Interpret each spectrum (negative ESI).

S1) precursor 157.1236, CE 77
[59.0139,1000] C2H3O2- loss of C7H14;[157.1233,580] precursor;[130.0419,122];[110.1347,83];[115.1174,80]
What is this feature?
Ion C9H17O2-, likely [M-H]- of C9H18O2; structure open. The spectrum may be mixed. RT 213 s.
Candidates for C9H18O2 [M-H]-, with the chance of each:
- Heptyl acetate, CCCCCCCOC(C)=O 28%
- none of these 72%

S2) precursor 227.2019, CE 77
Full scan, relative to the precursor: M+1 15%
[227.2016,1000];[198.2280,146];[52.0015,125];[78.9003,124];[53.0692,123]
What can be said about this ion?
Composition C14H27O2-; not identified further. RT 208 s.

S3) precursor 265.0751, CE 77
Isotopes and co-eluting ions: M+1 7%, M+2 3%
[59.0139,1000] C2H3O2-;[96.9604,168] HO4S-;[85.0294,100] C4H5O2-;[121.9701,66];[223.1784,60]
Which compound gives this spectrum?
Ion C10H17O6S-, likely [M-H]- of C10H18O6S; structure open. This scan alone may not settle the call. RT 208 s.

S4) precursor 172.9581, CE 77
[154.9477,1000] C2H3O4S2- loss of H2O;[76.9702,177] CHO2S- loss of CH4O3S;[86.9613,99]
What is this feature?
Composition C2H5O5S2-; not identified further. This scan alone may not settle the call. The spectrum may be mixed. RT 212 s.

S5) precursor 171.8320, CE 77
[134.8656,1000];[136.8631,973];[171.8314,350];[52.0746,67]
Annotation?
Reads as inorganic or metal-containing ion. This scan alone may not settle the call. RT 215 s.

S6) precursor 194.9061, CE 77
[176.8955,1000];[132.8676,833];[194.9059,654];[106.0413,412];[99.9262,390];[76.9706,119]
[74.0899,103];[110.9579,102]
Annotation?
Reads as inorganic or metal-containing ion. RT 205 s.

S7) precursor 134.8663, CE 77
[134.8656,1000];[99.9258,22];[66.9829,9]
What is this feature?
Reads as inorganic or metal-containing ion. This scan alone may not settle the call. RT 208 s.

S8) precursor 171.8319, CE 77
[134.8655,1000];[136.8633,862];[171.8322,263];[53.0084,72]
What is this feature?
Reads as inorganic or metal-containing ion. This scan alone may not settle the call. RT 212 s.

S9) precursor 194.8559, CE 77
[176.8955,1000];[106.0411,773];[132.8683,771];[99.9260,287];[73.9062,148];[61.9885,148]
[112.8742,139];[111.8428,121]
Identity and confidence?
Reads as inorganic or metal-containing ion. The spectrum may be mixed. RT 209 s.

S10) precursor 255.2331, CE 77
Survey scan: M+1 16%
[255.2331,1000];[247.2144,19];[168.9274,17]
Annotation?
Composition C16H31O2-; not identified further. This scan alone may not settle the call. RT 211 s.

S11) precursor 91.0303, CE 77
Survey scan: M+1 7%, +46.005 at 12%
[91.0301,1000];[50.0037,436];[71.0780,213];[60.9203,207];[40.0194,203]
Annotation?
Composition C5H3N2-; not identified further. RT 214 s.

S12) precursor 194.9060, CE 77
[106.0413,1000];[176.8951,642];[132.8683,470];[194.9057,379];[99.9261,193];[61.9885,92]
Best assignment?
Reads as inorganic or metal-containing ion. The spectrum may be mixed. RT 209 s.

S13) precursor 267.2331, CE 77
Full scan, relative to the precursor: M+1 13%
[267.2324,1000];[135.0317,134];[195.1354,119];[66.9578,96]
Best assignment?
Best ion formula, uncertain: C17H31O2-. RT 214 s.

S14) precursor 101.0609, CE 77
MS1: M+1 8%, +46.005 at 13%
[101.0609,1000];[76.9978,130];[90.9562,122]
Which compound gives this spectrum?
Composition C5H9O2-; not identified further. This scan alone may not settle the call. RT 207 s.

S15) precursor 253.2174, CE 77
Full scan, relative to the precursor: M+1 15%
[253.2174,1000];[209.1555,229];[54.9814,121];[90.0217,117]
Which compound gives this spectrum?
Composition C16H29O2-; not identified further. May be an in-source fragment. RT 205 s.

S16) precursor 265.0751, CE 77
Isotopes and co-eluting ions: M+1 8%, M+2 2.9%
[59.0139,1000] C2H3O2-;[96.9604,133] HO4S-;[65.0020,52];[59.9427,52];[127.1432,49]
What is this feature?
Best ion formula, uncertain: C10H17O6S-. RT 211 s.

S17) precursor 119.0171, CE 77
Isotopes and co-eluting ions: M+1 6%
[119.0170,1000] precursor;[76.9701,898] CHO2S- loss of C3H6;[60.9753,208] CHOS- loss of C3H6O;[101.0067,153] C4H5OS- loss of H2O;[59.9677,129]
What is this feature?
Best ion formula, uncertain: C4H7O2S-. Class: Sulfonyls. RT 214 s.

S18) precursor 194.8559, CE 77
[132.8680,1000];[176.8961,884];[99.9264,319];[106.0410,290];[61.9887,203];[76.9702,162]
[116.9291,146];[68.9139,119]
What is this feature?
Reads as inorganic or metal-containing ion. The spectrum may be mixed. RT 205 s.

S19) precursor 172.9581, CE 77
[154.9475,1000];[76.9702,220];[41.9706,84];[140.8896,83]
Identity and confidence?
Reads as inorganic or metal-containing ion. The spectrum may be mixed. RT 209 s.

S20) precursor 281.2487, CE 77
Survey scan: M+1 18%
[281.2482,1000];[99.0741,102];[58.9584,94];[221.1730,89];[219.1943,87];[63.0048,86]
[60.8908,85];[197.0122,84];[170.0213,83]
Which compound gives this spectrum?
Best ion formula, uncertain: C18H33O2-. RT 211 s.

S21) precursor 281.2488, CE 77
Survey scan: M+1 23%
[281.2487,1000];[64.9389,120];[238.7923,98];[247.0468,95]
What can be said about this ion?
Composition C18H33O2-; not identified further. RT 215 s.

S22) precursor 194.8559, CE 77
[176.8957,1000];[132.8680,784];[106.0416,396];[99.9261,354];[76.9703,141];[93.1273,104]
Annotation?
Reads as inorganic or metal-containing ion. The spectrum may be mixed. RT 212 s.

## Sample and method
Organism or sample type: Escherichia coli
Instrument: Thermo Orbitrap Exploris 240
Preparation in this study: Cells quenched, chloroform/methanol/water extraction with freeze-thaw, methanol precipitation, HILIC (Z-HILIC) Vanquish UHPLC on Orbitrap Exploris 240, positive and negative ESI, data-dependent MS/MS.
Material: bacterial cell pellet
Treatment: untreated growth control
Strain: clinical isolate
Time: 4 h
Study: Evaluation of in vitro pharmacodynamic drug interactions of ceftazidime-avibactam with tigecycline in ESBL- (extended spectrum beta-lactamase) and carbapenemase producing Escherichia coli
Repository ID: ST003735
